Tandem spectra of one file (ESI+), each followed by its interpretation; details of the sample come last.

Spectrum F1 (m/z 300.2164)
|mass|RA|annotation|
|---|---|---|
|57.0704|23|C4H9+|
|58.0656|100|C3H8N+|
|74.0967|12|C4H12N+|
|81.0702|13|C6H9+|
|89.0596|9||
|95.0855|5|C7H11+|
|109.1013|9|C8H13+|
|121.1016|4|C9H13+|
|123.1169|12|C9H15+|
|133.0860|6||
|137.0957|4|C9H13O+|
|140.1433|43|C9H18N+|
|167.1073|4|C10H15O2+|
|195.1379|23|C12H19O2+|
|255.0538|14||
|255.1331|6||
|255.1582|5|C14H23O4+|
|256.1362|4||
|263.7322|4||
|264.2343|4||
|273.0642|16||
|300.2174|12|C16H30NO4+ precursor|
Best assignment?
Ion C16H30NO4+, likely [M+H]+ of C16H29NO4; structure open. Estimated probability 0.84. RT = 3.4 min.
Ranked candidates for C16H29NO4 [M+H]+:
- CC(C)OC(=O)CCC(=O)OC1CC(C)(C)NC(C)(C)C1: 0.33
- CCC(C)(C(=O)OC)C(=O)OC1CC(C)(C)NC(C)(C)C1: 0.04
- other: 0.63

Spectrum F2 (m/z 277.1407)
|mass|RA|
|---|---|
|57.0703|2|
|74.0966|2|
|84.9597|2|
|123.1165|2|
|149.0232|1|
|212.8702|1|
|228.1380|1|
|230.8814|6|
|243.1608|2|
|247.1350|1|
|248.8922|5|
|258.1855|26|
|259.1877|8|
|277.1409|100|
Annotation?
Tentative composition C14H22NaO4+. This scan alone may not settle the call. RT = 3.4 min

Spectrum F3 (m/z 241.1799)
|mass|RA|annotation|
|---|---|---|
|57.0704|93|C4H9+|
|69.0703|38|C5H9+|
|81.0701|50|C6H9+|
|85.0650|19|C5H9O+|
|93.0701|22|C7H9+|
|95.0855|92|C7H11+|
|107.0854|83|C8H11+|
|109.1014|52|C8H13+|
|121.1014|48|C9H13+|
|123.1169|50|C9H15+|
|124.1123|39||
|135.1168|55|C10H15+|
|139.1119|19|C9H15O+|
|147.1173|44|C11H15+|
|163.1482|54|C12H19+|
|165.1279|46|C11H17O+|
|167.1073|19|C10H15O2+|
|177.1639|84|C13H21+|
|185.0813|68||
|200.1066|19||
|205.1591|38|C14H21O+|
|223.1692|100|C14H23O2+|
Annotation?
Ion formula C14H25O3+; adduct and structure open. This scan alone may not settle the call. Estimated probability 0.98. RT = 3.4 min

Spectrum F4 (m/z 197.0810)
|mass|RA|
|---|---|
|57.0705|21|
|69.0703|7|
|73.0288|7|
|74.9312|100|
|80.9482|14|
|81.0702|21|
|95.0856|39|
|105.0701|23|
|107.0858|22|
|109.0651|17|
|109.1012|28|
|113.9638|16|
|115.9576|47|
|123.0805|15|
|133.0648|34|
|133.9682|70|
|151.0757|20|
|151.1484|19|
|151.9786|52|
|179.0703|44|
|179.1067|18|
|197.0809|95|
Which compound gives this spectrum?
Ion C10H13O4+, likely [M+H]+ of C10H12O4; structure open. RT = 3.3 min

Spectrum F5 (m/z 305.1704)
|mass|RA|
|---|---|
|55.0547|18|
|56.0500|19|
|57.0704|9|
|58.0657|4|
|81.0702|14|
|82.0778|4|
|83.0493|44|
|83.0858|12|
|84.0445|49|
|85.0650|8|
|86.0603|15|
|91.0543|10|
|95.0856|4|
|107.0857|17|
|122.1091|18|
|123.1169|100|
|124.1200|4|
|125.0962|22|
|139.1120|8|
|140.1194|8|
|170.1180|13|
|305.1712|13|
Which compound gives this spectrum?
Candidate ion formulas, none certain: C13H25N2O6+ 0.53. Top candidate: [M+H]+ of C13H24N2O6. Assuming C13H25N2O6+: peaks explained: 170.1180 C9H16NO2+, 139.1120 C9H15O+, 125.0962 C8H13O+, 123.1169 C9H15+, 107.0857 C8H11+, 95.0856 C7H11+, 91.0543 C7H7+, 86.0603 C4H8NO+, 85.0650 C5H9O+, 84.0445 C4H6NO+, 83.0858 C6H11+, 83.0493 C5H7O+, 81.0702 C6H9+, 58.0657 C3H8N+, 57.0704 C4H9+, 56.0500 C3H6N+, 55.0547 C4H7+. RT = 3.4 min

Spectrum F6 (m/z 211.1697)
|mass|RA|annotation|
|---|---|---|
|55.0548|35|C4H7+|
|67.0546|35|C5H7+|
|69.0702|28|C5H9+|
|72.0811|95||
|81.0700|47|C6H9+|
|83.0857|45|C6H11+|
|85.1013|15|C6H13+|
|91.0542|16|C7H7+|
|93.0700|23|C7H9+|
|95.0856|100|C7H11+|
|97.0649|14|C6H9O+|
|97.1013|28|C7H13+|
|105.0699|14|C8H9+|
|107.0856|14|C8H11+|
|109.1014|50|C8H13+|
|111.0804|15|C7H11O+|
|119.0856|23||
|133.1015|27|C10H13+|
|147.1172|17|C11H15+|
|168.0773|16||
|175.1485|62|C13H19+|
|193.1584|20|C13H21O+|
Identity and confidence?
Ion C13H23O2+, likely [M+H]+ of C13H22O2; structure open. Estimated probability 0.77. RT = 3.3 min

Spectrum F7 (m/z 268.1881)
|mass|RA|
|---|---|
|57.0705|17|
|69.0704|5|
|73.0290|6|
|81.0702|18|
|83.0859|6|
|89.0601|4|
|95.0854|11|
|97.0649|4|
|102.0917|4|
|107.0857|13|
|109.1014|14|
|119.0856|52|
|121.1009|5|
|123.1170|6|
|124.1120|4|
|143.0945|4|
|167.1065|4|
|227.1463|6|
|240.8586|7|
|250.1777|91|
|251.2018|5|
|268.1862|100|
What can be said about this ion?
Candidate ion formulas, none certain: C13H27NNaO3+ 0.28. Precursor loses H2O to 250.1777. By mass alone: 83.0859 C6H11+, 73.0290 C3H5O2+, 69.0704 C5H9+, 57.0705 C4H9+. RT = 3.3 min

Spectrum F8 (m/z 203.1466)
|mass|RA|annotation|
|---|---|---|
|55.0547|11|C4H7+|
|57.0704|7|C4H9+|
|58.9955|2|C2H3S+|
|62.9903|5|CH3OS+|
|69.0702|19|C5H9+|
|71.0858|8|C5H11+|
|77.0058|30|C2H5OS+|
|81.0700|3|C6H9+|
|83.0857|17|C6H11+|
|85.1013|5|C6H13+|
|87.0263|2|C4H7S+|
|91.0212|4|C3H7OS+|
|95.0855|5|C7H11+|
|97.1013|21|C7H13+|
|101.0420|3|C5H9S+|
|105.0369|2|C4H9OS+|
|109.1011|2|C8H13+|
|111.1169|5|C8H15+|
|115.0580|2|C6H11S+|
|119.0526|2|C5H11OS+|
|129.0731|2|C7H13S+|
|203.1466|100|C11H23OS+ precursor|
Which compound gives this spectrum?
Ion C11H23OS+, likely [M+H]+ of C11H22OS; structure open. Estimated probability 0.76. RT = 3.4 min

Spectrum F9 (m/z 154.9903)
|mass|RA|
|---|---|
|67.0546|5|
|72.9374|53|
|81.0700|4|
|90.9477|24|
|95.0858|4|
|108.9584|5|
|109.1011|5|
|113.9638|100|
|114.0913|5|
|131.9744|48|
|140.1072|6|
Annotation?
Reads as inorganic or metal-containing ion. Estimated probability 0.80. RT = 3.4 min

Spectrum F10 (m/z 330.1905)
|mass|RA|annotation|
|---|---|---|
|57.0704|10|C4H9+|
|72.0810|16|C4H10N+|
|74.0605|13|C3H8NO+|
|81.0701|19|C6H9+|
|95.0855|3||
|98.0602|10|C5H8NO+|
|100.0755|13|C5H10NO+|
|101.0235|8|C4H5O3+|
|115.0391|100|C5H7O3+|
|123.1168|45|C9H15+|
|172.0606|11|C7H10NO4+|
|190.0710|42|C7H12NO5+|
|268.2270|6||
|330.1908|11|C16H28NO6+ precursor|
What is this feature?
Tentative composition C16H28NO6+. Estimated probability 0.70. RT = 3.3 min

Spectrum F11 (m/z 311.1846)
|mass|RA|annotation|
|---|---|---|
|57.0704|76|C4H9+|
|80.9482|7||
|83.0858|9|C6H11+|
|95.0858|6|C7H11+|
|107.0858|4||
|109.1015|6|C8H13+|
|111.0806|7|C7H11O+|
|121.1014|7|C9H13+|
|135.1172|10|C10H15+|
|137.0965|10|C9H13O+|
|156.0118|6||
|156.0772|9||
|163.1121|30|C11H15O+|
|167.1432|100|C11H19O+|
|168.1470|8||
|191.1066|16|C12H15O2+|
|209.1176|43|C12H17O3+|
|247.1687|11|C16H23O2+|
|275.1638|19|C17H23O3+|
|284.1537|10||
|293.1748|12|C17H25O4+|
|311.1827|6|C17H27O5+ precursor|
Identity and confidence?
Ion C17H27O5+, likely [M+H]+ of C17H26O5; structure open. This scan alone may not settle the call. Estimated probability 0.78. RT = 3.3 min

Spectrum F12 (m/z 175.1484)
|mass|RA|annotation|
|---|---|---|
|55.0548|25|C4H7+|
|56.9653|6||
|57.0704|47|C4H9+|
|74.9312|35||
|81.0703|14|C6H9+|
|83.0858|13|C6H11+|
|87.0443|17||
|91.0543|10|C7H7+|
|92.9005|13||
|93.0699|19|C7H9+|
|105.0703|16|C8H9+|
|111.0807|21||
|119.0856|29|C9H11+|
|129.0914|12||
|133.1013|27|C10H13+|
|133.9270|20||
|133.9682|13||
|134.0127|9||
|147.1171|16|C11H15+|
|151.9381|54||
|151.9790|11||
|175.1483|100|C13H19+ precursor|
What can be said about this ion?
Tentative composition C13H19+. Estimated probability 0.90. RT = 3.3 min

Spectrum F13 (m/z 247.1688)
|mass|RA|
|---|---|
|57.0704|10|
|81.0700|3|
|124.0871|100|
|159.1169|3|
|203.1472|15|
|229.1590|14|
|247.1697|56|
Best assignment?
Ion formula C16H23O2+; adduct and structure open. This scan alone may not settle the call. RT = 3.4 min

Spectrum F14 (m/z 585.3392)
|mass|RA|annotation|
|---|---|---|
|70.0655|4|C4H8N+|
|81.0700|9|C6H9+|
|84.0809|9|C5H10N+|
|86.0966|7|C5H12N+|
|99.0440|5|C5H7O2+|
|102.0914|9|C5H12NO+|
|115.0390|5|C5H7O3+|
|123.1169|26|C9H15+|
|159.0653|23|C7H11O4+|
|202.1077|12|C9H16NO4+|
|216.1234|100|C10H18NO4+|
|217.1265|5||
|324.2165|3||
|371.2175|10|C18H31N2O6+|
|585.3375|14|C29H49N2O10+ precursor|
What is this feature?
Tentative composition C29H49N2O10+. Estimated probability 0.58. RT = 3.5 min

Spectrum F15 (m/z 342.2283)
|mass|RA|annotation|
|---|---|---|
|57.0704|16|C4H9+|
|123.1169|4||
|193.0866|10||
|219.1383|6||
|221.1175|43||
|223.0966|28||
|237.1485|19|C14H21O3+|
|261.1483|3||
|279.1588|100|C16H23O4+|
|280.1631|9||
Which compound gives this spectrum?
Ion C18H32NO5+, likely [M+NH4]+ of C18H28O5; structure open. This scan alone may not settle the call. Estimated probability 0.84. RT = 3.2 min

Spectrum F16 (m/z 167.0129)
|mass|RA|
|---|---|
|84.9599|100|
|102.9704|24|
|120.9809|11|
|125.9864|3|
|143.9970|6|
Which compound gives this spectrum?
Reads as inorganic or metal-containing ion. Estimated probability 0.80. RT = 3.3 min

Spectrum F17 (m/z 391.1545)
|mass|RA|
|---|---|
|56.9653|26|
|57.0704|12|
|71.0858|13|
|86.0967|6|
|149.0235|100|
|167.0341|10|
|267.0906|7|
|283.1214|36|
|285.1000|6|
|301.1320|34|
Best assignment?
Candidate ion formulas, none certain: C16H27N2O7S+ 0.11. By mass alone: 86.0967 C5H12N+, 71.0858 C5H11+, 57.0704 C4H9+. RT = 3.3 min

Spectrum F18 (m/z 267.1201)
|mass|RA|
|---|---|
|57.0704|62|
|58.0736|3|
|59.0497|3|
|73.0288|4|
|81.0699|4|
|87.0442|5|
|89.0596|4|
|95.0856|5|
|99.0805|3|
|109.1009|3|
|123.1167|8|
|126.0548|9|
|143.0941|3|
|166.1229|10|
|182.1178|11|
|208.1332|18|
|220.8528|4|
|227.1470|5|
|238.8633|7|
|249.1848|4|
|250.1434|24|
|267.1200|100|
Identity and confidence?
Tentative composition C12H20NaO5+. Another ion of the same compound would help confirm this. RT = 3.4 min

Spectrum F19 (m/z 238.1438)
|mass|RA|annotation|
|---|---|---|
|109.0649|4||
|136.1123|4|C9H14N+|
|137.0962|3||
|178.1229|100|C11H16NO+|
|179.1260|5||
|238.1440|81|C13H20NO3+ precursor|
Which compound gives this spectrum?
Ion C13H20NO3+, likely [M+H]+ of C13H19NO3; structure open. Estimated probability 0.85. RT = 3.3 min

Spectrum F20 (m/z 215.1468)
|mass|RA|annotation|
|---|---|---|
|55.0548|2|C4H7+|
|57.0704|3|C4H9+|
|62.9903|2|CH3OS+|
|67.0546|3|C5H7+|
|69.0702|4|C5H9+|
|77.0058|9|C2H5OS+|
|81.0701|9|C6H9+|
|83.0857|11|C6H11+|
|91.0212|4|C3H7OS+|
|95.0856|17|C7H11+|
|97.1014|4|C7H13+|
|105.0370|1||
|107.0854|1|C8H11+|
|109.1013|18|C8H13+|
|123.1170|4|C9H15+|
|132.8895|2||
|150.9005|2||
|151.1481|1|C11H19+|
|151.9380|4||
|161.1328|1|C12H17+|
|165.1640|5|C12H21+|
|215.1467|100|C12H23OS+ precursor|
Which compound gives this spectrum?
Tentative composition C12H23OS+. Estimated probability 0.65. RT = 3.3 min

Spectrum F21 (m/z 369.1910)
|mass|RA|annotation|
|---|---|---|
|57.0704|34|C4H9+|
|80.9480|5||
|81.0702|8|C6H9+|
|83.0493|4||
|84.0809|4||
|86.0968|5||
|123.0805|3||
|123.1170|15|C9H15+|
|133.1014|10|C10H13+|
|137.0959|3||
|151.1120|100|C10H15O+|
|167.1067|18|C10H15O2+|
|175.1483|79|C13H19+|
|177.1274|5|C12H17O+|
|179.1071|9|C11H15O2+|
|195.1004|3||
|235.1688|4||
|291.1589|3||
|309.1667|3||
|329.0322|4||
Best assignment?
Ion C19H29O7+, likely [M+H]+ of C19H28O7; structure open. Estimated probability 0.85. RT = 3.3 min

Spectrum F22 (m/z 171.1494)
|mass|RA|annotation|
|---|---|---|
|55.0548|5|C4H7+|
|57.0704|5|C4H9+|
|60.0450|12|C2H6NO+|
|69.0703|16|C5H9+|
|72.0448|68|C3H6NO+|
|83.0856|24|C6H11+|
|88.9527|75||
|89.0710|91|C3H9N2O+|
|100.1122|47|C6H14N+|
|106.9632|13||
|111.1170|5|C8H15+|
|113.1074|11|C6H13N2+|
|124.9743|4||
|125.9616|12||
|130.0612|15||
|130.9666|21||
|135.1171|5||
|142.1465|41||
|147.9457|11||
|148.9773|52||
|153.1275|8||
|171.1493|100|C9H19N2O+ precursor|
What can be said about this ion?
Ion C9H19N2O+, likely [M+H]+ of C9H18N2O; structure open. Estimated probability 0.89. RT = 3.3 min.
Ranked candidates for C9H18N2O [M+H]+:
- 3-Cyclohexyl-1,1-dimethylurea, CN(C)C(=O)NC1CCCCC1: 0.32
- 1-Cyclohexyl-3-ethylurea, CCNC(=O)NC1CCCCC1: 0.04
- other: 0.64

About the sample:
Source given for the study: environmental samples
Acquired on: Q Exactive
Preparation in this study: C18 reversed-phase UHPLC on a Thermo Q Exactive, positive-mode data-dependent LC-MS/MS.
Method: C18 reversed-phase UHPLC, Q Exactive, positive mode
Data set: EMP 500 Metabolomics
MassIVE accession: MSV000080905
